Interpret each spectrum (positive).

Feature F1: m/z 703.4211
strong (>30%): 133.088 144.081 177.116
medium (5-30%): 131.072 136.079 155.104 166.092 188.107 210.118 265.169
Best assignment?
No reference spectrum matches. Formula: undetermined. By mass alone: 144.081 C10H10N+. Elutes at 5.2 min.

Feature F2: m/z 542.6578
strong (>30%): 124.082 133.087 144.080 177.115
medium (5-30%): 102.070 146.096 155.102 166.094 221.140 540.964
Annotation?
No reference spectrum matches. Formula: undetermined. By mass alone: 146.096 C10H12N+. Elutes at 5.4 min.

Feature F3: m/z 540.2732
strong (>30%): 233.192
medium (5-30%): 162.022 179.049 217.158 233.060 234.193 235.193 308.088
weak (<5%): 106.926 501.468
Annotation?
Ion formula probably C26H42N3O7S+. This scan alone may not settle the call. Elutes at 6.4 min.
Peak assignments: 162.022 C5H8NO3S+; 217.158 C15H21O+; 233.192 C13H29OS+

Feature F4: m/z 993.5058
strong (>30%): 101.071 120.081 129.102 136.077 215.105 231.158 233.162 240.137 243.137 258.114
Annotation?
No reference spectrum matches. Formula: undetermined. By mass alone: 120.081 C8H10N+, 101.071 C4H9N2O+. Possible markers: 120.081 (phenylalanine immonium). Elutes at 6.5 min.

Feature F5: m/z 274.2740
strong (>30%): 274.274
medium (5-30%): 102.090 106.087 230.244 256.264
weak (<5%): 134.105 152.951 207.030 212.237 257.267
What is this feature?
Likely formula C16H35NO2 ([M+H]+, ion C16H36NO2+). Elutes at 7.0 min.
Chance of each structure: Lauryldiethanolamine, CCCCCCCCCCCCN(CCO)CCO as [M+H]+, p=22%; Palmitic acid, CCCCCCCCCCCCCCCC(=O)O as [M+NH4]+, p=12%; not listed, p=66%
Peak assignments: 102.090 C5H12NO+ loss of C11H24O; 106.087 C4H12NO2+ loss of C12H24; 212.237 C14H30N+ loss of C2H6O2; 256.264 C16H34NO+ loss of H2O; 274.274 C16H36NO2+ (precursor)

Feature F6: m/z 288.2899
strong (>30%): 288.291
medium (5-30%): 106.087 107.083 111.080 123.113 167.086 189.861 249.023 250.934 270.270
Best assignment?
Ion formula probably C17H38NO2+. Elutes at 7.3 min.

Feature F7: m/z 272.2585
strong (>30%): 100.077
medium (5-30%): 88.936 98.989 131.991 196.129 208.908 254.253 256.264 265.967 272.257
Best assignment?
Ion formula probably C16H34NO2+. Some main peaks are unassigned, so the spectrum may be mixed. Elutes at 7.4 min.

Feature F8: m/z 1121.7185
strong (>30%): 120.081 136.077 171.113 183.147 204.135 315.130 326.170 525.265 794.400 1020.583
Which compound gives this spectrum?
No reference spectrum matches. Formula: undetermined. By mass alone: 120.081 C8H10N+. Possible markers: 120.081 (phenylalanine immonium). Elutes at 7.4 min.

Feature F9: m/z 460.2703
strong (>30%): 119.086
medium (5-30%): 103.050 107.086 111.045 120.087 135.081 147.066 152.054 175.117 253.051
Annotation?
Ion formula probably C26H38NO6+. Elutes at 7.9 min.
Peak assignments: 107.086 C8H11+; 111.045 C6H7O2+; 119.086 C9H11+; 135.081 C9H11O+; 152.054 C4H10NO5+

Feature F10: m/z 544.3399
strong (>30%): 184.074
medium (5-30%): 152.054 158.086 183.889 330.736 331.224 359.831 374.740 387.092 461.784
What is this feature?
Likely formula C28H50NO7P ([M+H]+, ion C28H51NO7P+). Elutes at 8.5 min.
Peak assignments: 331.224 C21H31O3+

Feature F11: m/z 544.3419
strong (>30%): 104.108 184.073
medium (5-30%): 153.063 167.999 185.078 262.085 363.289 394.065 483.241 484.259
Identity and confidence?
A weak lead: LPC 20:4, C28H50NO7P, [M+H]+. Elutes at 8.6 min.
Peak assignments: 184.073 C5H15NO4P+; 363.289 C23H39O3+ loss of C5H12NO4P

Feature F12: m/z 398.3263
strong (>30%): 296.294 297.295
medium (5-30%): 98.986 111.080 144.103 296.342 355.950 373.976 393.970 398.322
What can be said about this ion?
Ion formula probably C23H44NO4+. Elutes at 8.7 min.
Peak assignments: 111.080 C7H11O+; 144.103 C7H14NO2+; 296.294 C19H38NO+ loss of C4H6O3; 398.322 C23H44NO4+ (precursor)

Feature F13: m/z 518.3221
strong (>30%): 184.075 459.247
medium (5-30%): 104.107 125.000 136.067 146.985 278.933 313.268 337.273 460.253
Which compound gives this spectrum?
Likely the lipid LPC 16:0 (C24H50NO7P, [M+Na]+). Elutes at 8.8 min.
Peak assignments: 104.107 C5H14NO+; 146.985 C4H4O4P+; 184.075 C12H10NO+; 459.247 C21H41NaO7P+ loss of C3H9N

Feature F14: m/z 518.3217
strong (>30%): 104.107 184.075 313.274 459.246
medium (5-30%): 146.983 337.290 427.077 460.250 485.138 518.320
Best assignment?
Likely the lipid LPC 16:0 (C24H50NO7P, [M+Na]+). Elutes at 8.8 min.
Peak assignments: 104.107 C5H14NO+; 146.983 C4H4O4P+; 184.075 C12H10NO+; 313.274 C19H37O3+; 459.246 C21H41NaO7P+ loss of C3H9N; 518.320 C24H50NNaO7P+ (precursor)

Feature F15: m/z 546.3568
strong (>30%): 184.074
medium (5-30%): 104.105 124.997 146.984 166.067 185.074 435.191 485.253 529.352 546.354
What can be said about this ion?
Ion formula C28H53NO7P+; adduct and structure open. This scan alone may not settle the call. Some main peaks are unassigned, so the spectrum may be mixed. Elutes at 8.9 min.

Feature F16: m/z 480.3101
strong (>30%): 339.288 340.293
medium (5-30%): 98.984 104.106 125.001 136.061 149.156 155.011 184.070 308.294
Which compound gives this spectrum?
Ion formula probably C23H47NO7P+. Class: Glycerophospholipids. Elutes at 8.9 min.
Peak assignments: 98.984 H4O4P+; 104.106 C5H14NO+; 125.001 C2H6O4P+; 136.061 C4H10NO4+; 155.011 C3H8O5P+; 308.294 C20H38NO+ loss of C3H9O6P; 339.288 C21H39O3+ loss of C2H8NO4P

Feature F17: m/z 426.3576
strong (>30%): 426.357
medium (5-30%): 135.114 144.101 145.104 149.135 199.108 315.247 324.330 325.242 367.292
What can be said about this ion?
Ion formula C25H48NO4+; adduct and structure open. This scan alone may not settle the call. Some main peaks are unassigned, so the spectrum may be mixed. Elutes at 9.4 min.

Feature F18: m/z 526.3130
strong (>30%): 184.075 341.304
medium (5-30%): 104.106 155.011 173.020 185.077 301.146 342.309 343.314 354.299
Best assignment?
A weak lead: LPS 18:0, C24H48NO9P, [M+H]+. Elutes at 9.7 min.
Peak assignments: 104.106 C5H14NO+; 173.020 C3H10O6P+; 184.075 C12H10NO+; 341.304 C21H41O3+ loss of C3H8NO6P; 354.299 C21H40NO3+ loss of C3H9O6P

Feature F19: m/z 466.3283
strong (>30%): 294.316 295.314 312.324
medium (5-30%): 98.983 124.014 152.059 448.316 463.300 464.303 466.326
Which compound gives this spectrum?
Likely the lipid LPE O-18:1 (C23H48NO6P, [M+H]+). Elutes at 9.7 min.
Peak assignments: 98.983 H4O4P+; 294.316 C20H40N+ loss of C3H9O6P; 312.324 C20H42NO+ loss of C3H7O5P; 448.316 C23H47NO5P+ loss of H2O; 466.326 C23H49NO6P+ (precursor)

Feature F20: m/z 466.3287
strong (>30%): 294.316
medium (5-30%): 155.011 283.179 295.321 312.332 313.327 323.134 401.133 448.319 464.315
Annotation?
Ion formula probably C23H49NO6P+. Elutes at 9.8 min.

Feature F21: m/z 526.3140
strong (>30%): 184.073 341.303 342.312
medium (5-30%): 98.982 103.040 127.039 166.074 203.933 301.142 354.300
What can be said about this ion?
Likely the lipid LPS 18:0 (C24H48NO9P, [M+H]+). Elutes at 9.8 min.
Peak assignments: 103.040 C4H7O3+; 127.039 C6H7O3+; 184.073 C5H15NO4P+; 301.142 C11H26O7P+; 341.303 C21H41O3+ loss of C3H8NO6P; 354.300 C21H40NO3+ loss of C3H9O6P

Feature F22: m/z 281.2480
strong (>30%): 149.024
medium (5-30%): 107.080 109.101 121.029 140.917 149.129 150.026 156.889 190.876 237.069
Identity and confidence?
Ion formula probably C18H33O2+. This scan alone may not settle the call. Some main peaks are unassigned, so the spectrum may be mixed. Elutes at 10.0 min.

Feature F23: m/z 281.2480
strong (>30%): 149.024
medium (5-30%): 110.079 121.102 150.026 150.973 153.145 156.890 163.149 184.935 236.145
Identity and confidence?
Ion formula probably C18H33O2+. This scan alone may not settle the call. Some main peaks are unassigned, so the spectrum may be mixed. Elutes at 10.0 min.

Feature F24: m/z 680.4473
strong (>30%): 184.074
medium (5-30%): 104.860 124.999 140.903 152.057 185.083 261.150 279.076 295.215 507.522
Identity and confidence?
Ion formula probably C34H67NO10P+. Class: Glycerophospholipids. Elutes at 10.5 min.
Peak assignments: 124.999 C2H6O4P+; 279.076 C14H16O4P+

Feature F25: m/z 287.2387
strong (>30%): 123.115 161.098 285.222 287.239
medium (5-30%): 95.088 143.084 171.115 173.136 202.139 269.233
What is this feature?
Ion formula C20H31O+; adduct and structure open. This scan alone may not settle the call. Some main peaks are unassigned, so the spectrum may be mixed. Elutes at 10.6 min.

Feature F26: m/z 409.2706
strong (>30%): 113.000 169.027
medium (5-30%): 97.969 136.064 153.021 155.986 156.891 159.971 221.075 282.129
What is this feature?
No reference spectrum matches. Formula: undetermined. Elutes at 10.7 min.

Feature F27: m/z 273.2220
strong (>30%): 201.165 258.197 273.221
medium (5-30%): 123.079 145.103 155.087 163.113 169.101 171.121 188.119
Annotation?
Ion formula probably C19H29O+. Elutes at 10.8 min.

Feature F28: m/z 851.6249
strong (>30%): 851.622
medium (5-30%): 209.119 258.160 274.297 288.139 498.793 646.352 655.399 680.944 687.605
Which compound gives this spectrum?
Ion formula probably C48H88N2O8P+. Another ion of the same compound would help confirm this. Elutes at 11.3 min.

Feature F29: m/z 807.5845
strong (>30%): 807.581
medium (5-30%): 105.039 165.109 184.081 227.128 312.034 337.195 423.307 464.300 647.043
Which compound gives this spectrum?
Ion formula C45H85NaO8P+; adduct and structure open. Another ion of the same compound would help confirm this. Elutes at 11.3 min.

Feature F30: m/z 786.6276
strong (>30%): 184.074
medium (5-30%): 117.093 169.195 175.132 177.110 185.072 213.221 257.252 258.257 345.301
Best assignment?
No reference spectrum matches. Formula: undetermined. By mass alone: 169.195 C12H25+. Elutes at 12.3 min.

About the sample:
Species: Homo sapiens
MS platform: maXis
Study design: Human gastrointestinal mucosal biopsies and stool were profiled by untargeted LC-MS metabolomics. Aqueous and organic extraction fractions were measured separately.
Method: aqueous extract, maXis
Material: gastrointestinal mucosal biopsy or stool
Study: Human dataset
MassIVE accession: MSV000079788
